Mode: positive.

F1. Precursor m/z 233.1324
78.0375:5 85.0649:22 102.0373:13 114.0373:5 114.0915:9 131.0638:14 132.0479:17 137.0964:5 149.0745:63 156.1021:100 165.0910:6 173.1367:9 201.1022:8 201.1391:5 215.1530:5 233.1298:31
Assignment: C10H21N2O2S+; most likely C10H20N2O2S as [M+H]+. No structure assigned. Class: Carboxylic acids and derivatives. (p = 0.83). tR 4.4 min.
Candidates for C10H20N2O2S [M+H]+, with the chance of each: 0.13 CC(C)CC(=O)NCCC(=O)NCCS (in silico) | 0.87 none of these

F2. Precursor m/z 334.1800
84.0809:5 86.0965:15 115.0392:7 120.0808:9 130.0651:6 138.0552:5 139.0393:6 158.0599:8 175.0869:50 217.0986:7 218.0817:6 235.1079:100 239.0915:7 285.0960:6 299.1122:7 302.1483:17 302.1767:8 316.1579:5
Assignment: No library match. No confident formula. Low-mass fragments fit 158.0599 C10H8NO+, 130.0651 C9H8N+, 120.0808 C8H10N+, 115.0392 C5H7O3+, 86.0965 C5H12N+, 84.0809 C5H10N+. Possible markers: 86.0965 (leucine or isoleucine immonium). tR 4.4 min.

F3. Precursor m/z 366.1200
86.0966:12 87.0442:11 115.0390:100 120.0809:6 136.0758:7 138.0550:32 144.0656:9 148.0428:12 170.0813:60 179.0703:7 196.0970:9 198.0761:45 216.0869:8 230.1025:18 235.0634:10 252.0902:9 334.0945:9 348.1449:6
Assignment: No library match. No confident formula. Low-mass fragments fit 170.0813 C8H12NO3+, 144.0656 C6H10NO3+, 138.0550 C7H8NO2+, 136.0758 C8H10NO+, 120.0809 C8H10N+, 115.0390 C5H7O3+, 87.0442 C4H7O2+, 86.0966 C5H12N+. tR 4.5 min.

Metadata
Source given for the study: environmental samples
MS platform: Q Exactive
Material: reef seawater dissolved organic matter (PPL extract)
Extract: solid-phase extraction (PPL)
Setting: coral reef, Moorea
Dataset: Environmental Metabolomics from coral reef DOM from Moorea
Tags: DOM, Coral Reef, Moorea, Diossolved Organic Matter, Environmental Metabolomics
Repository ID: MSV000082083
